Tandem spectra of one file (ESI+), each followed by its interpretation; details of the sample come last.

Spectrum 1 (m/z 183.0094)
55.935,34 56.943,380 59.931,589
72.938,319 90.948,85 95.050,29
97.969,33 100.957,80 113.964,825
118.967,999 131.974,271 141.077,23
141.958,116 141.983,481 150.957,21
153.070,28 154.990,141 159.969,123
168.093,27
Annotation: Likely inorganic or metal-containing ion. (p = 0.80). tR 14.2 min.

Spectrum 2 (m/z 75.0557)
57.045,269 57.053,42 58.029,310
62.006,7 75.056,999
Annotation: Tentative composition C2H7N2O+. (p = 0.83). tR 14.4 min.
Structure candidates for C2H6N2O [M+H]+, most likely first: Acethydrazide, CC(=O)NN (0.09); 1-hydroxyaziridin-2-amine, NC1CN1O (0.09); Methylurea, CNC(N)=O (0.06); 3-aminoaziridin-2-ol, NC1NC1O (0.06); none of these (0.70)
Fragment ions: 75.056 C2H7N2O+ precursor; 58.029 C2H4NO+ loss of NH3; 57.045 C2H5N2+ loss of H2O

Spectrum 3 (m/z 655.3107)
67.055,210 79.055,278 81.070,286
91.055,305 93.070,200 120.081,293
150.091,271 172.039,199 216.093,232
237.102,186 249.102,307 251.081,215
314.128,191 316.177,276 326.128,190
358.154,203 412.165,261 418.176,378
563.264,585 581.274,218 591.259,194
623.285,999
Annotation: Ion C37H43N4O7+, likely [M+H]+ of C37H42N4O7; structure open. Likely class: Tetrapyrroles and derivatives. (p = 0.84). tR 14.8 min.
Fragment ions: 623.285 C36H39N4O6+ loss of CH4O; 591.259 C35H35N4O5+ loss of C2H8O2; 563.264 C31H37N3O7+•; 418.176 C24H24N3O4+; 412.165 C25H22N3O3+; 358.154 C19H22N2O5+•; 326.128 C18H18N2O4+•; 316.177 C15H26NO6+; 314.128 C17H18N2O4+•; 249.102 C16H13N2O+; 237.102 C15H13N2O+; 216.093 C17H12+•; 172.039 C10H6NO2+; 150.091 C9H12NO+; 120.081 C8H10N+; 93.070 C7H9+; 91.055 C7H7+; 81.070 C6H9+; 79.055 C6H7+; 67.055 C5H7+

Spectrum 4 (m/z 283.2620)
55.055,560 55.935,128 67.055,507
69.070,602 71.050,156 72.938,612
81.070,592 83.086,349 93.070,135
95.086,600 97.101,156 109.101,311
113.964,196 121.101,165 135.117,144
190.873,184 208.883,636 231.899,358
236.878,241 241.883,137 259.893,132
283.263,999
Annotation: The ion is C18H35O2+. (p = 1.00). tR 15.1 min.
Fragment ions: 283.263 C18H35O2+ precursor; 135.117 C10H15+; 121.101 C9H13+; 109.101 C8H13+; 97.101 C7H13+; 95.086 C7H11+; 93.070 C7H9+; 83.086 C6H11+; 81.070 C6H9+; 71.050 C4H7O+; 69.070 C5H9+; 67.055 C5H7+; 55.055 C4H7+

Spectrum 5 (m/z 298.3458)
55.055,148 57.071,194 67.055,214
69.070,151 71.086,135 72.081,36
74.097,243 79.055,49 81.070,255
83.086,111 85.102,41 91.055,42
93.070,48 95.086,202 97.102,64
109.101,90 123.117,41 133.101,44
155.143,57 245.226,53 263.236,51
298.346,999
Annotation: The ion is C20H44N+. tR 15.2 min.

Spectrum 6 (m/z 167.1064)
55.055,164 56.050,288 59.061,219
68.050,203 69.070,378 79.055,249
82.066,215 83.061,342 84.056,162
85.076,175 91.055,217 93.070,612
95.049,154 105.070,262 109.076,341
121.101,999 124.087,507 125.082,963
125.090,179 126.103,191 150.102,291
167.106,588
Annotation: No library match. No confident formula. Mass differences fit CH2O2 to 121.101. By mass alone: 126.103 C6H12N3+, 124.087 C6H10N3+, 121.101 C9H13+, 109.076 C6H9N2+, 105.070 C8H9+, 95.049 C6H7O+, 93.070 C7H9+, 91.055 C7H7+, 84.056 C3H6N3+, 79.055 C6H7+, 69.070 C5H9+, 59.061 C2H7N2+, 55.055 C4H7+. tR 15.6 min.

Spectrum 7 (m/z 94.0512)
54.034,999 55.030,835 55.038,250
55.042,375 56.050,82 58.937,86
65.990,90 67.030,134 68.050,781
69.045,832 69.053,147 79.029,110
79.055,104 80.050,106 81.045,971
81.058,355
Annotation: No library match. No confident formula. By mass alone: 81.045 C4H5N2+, 80.050 C5H6N+, 79.029 C4H3N2+, 56.050 C3H6N+, 54.034 C3H4N+. tR 15.7 min.

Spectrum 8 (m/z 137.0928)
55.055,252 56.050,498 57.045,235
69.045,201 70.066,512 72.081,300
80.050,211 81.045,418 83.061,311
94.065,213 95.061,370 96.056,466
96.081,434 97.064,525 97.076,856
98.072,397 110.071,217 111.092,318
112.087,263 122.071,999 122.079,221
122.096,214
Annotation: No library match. No confident formula. Mass differences fit 3 H2O to 83.061. By mass alone: 122.071 C6H8N3+, 72.081 C4H10N+, 70.066 C4H8N+, 55.055 C4H7+. tR 16.9 min.

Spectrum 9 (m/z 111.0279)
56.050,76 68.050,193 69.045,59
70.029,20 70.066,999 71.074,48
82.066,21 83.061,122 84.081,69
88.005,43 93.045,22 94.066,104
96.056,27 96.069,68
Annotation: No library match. No confident formula. By mass alone: 56.050 C3H6N+. tR 17.3 min.

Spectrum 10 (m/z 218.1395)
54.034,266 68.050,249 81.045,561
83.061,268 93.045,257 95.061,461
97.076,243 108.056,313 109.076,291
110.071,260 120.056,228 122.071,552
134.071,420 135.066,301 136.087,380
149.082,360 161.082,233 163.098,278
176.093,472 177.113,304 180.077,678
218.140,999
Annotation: The ion is C11H16N5+. This ion alone may not settle the call. (p = 0.98). tR 19.1 min.
Fragment ions: 218.140 C11H16N5+ precursor; 176.093 C8H10N5+ loss of C3H6; 163.098 C8H11N4+ loss of C3H5N; 161.082 C8H9N4+ loss of C3H7N; 149.082 C7H9N4+ loss of C4H7N; 136.087 C7H10N3+ loss of C4H6N2; 135.066 C6H7N4+ loss of C5H9N; 134.071 C7H8N3+ loss of C4H8N2; 122.071 C6H8N3+ loss of C5H8N2; 120.056 C6H6N3+ loss of C5H10N2; 110.071 C5H8N3+; 109.076 C6H9N2+; 108.056 C5H6N3+; 97.076 C5H9N2+; 95.061 C5H7N2+; 93.045 C5H5N2+; 83.061 C4H7N2+; 81.045 C4H5N2+; 68.050 C4H6N+; 54.034 C3H4N+

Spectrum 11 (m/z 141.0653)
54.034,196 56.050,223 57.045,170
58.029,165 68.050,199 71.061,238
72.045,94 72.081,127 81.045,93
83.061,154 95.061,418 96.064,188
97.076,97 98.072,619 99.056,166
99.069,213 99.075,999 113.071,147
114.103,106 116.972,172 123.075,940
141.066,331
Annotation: Ion C6H9N2O2+, likely [M+H]+ of C6H8N2O2; structure open. tR 21.2 min.

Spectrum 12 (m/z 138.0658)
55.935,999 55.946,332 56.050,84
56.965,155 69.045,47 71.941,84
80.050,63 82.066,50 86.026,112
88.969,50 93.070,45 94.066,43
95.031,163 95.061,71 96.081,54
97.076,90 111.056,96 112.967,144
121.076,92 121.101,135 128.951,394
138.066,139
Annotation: Tentative composition C6H8N3O+. Much of the strong signal is not assigned to this ion. tR 21.9 min.

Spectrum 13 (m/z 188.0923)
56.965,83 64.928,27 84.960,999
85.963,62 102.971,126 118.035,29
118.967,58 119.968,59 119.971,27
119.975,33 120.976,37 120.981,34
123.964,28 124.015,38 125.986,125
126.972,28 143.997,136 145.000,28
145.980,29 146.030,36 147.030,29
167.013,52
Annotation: The ion is C9H10N5+. A better scan would help confirm this. Much of the strong signal is not assigned to this ion. tR 21.9 min.

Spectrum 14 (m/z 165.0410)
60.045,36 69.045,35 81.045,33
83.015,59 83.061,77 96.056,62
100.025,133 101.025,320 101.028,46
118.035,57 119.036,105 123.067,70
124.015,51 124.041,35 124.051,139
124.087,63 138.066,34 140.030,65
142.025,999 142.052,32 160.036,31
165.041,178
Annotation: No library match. No confident formula. Mass differences fit CH2O2 to 119.036, CH2O2 + H2O to 101.025. By mass alone: 119.036 C5H3N4+, 83.061 C4H7N2+. tR 22.1 min.

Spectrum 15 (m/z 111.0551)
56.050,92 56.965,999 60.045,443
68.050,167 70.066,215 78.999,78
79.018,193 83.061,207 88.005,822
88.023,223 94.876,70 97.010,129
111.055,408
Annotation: The ion is C5H7N2O+. This ion alone may not settle the call. Much of the strong signal is not assigned to this ion. tR 22.2 min.

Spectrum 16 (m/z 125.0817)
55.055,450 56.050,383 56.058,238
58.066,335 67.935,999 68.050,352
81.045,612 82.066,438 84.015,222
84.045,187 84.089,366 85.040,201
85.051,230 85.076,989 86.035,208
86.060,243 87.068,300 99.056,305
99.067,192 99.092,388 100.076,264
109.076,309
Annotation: Tentative composition C5H9N4+. Much of the strong signal is not assigned to this ion. tR 22.2 min.

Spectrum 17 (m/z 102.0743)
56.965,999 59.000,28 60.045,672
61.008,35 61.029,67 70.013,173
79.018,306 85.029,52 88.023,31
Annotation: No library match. No confident formula. tR 22.3 min.

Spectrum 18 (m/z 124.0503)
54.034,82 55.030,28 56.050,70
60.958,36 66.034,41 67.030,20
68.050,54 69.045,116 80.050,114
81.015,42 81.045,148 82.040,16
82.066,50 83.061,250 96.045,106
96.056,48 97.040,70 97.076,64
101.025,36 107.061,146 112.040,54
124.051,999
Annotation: The ion is C5H6N3O+. A better scan would help confirm this. tR 22.4 min.

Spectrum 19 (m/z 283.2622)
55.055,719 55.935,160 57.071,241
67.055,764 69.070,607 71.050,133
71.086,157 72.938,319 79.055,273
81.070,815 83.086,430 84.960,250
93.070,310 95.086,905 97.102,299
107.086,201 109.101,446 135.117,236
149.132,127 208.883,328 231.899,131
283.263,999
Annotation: Ion C18H35O2+, likely [M+H]+ of C18H34O2; structure open. (p = 0.78). tR 22.7 min.
Fragment ions: 283.263 C18H35O2+ precursor; 149.132 C11H17+; 135.117 C10H15+; 109.101 C8H13+; 107.086 C8H11+; 97.102 C7H13+; 95.086 C7H11+; 93.070 C7H9+; 83.086 C6H11+; 81.070 C6H9+; 79.055 C6H7+; 71.086 C5H11+; 71.050 C4H7O+; 69.070 C5H9+; 67.055 C5H7+; 57.071 C4H9+; 55.055 C4H7+

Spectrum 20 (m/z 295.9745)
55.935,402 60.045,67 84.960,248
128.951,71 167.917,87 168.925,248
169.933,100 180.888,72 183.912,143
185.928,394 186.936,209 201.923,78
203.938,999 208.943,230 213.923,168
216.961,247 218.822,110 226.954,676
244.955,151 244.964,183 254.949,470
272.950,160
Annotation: Likely inorganic or metal-containing ion. (p = 0.80). tR 22.7 min.

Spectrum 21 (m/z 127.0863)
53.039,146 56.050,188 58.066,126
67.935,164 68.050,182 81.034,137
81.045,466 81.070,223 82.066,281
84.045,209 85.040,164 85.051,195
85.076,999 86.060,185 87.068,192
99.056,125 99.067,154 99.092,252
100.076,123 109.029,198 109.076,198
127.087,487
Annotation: Ion C6H11N2O+, likely [M+H]+ of C6H10N2O; structure open. (p = 0.80). tR 22.9 min.
Fragment ions: 127.087 C6H11N2O+ precursor; 109.076 C6H9N2+ loss of H2O; 100.076 C5H10NO+ loss of HCN; 99.092 C5H11N2+ loss of CO; 99.056 C4H7N2O+ loss of C2H4; 86.060 C4H8NO+ loss of C2H3N; 85.076 C4H9N2+ loss of C2H2O; 85.040 C3H5N2O+ loss of C3H6; 84.045 C4H6NO+ loss of C2H5N; 82.066 C5H8N+ loss of CH3NO; 81.045 C4H5N2+ loss of C2H6O; 81.034 C5H5O+ loss of CH6N2; 68.050 C4H6N+ loss of C2H5NO; 58.066 C3H8N+ loss of C3H3NO; 56.050 C3H6N+ loss of C3H5NO; 53.039 C4H5+ loss of C2H6N2O

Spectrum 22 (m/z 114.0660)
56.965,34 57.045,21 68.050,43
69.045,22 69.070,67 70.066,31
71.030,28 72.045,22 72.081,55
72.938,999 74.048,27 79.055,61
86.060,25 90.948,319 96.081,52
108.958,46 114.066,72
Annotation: Tentative composition C4H8N3O+. Much of the strong signal is not assigned to this ion. tR 23.2 min.

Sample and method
Species: Arabidopsis thaliana
Acquired on: Q Exactive
Preparation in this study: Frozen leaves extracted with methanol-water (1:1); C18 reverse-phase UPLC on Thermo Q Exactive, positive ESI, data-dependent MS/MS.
Treatment: wounding
Material: leaves
Time: 0 h after wounding
Setting: ambient light
Method: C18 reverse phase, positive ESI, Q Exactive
Genotype: wild type (Col)
Extract: methanol-water (1:1)
Data set: Athaliana WT mutant 0-6h positive mode
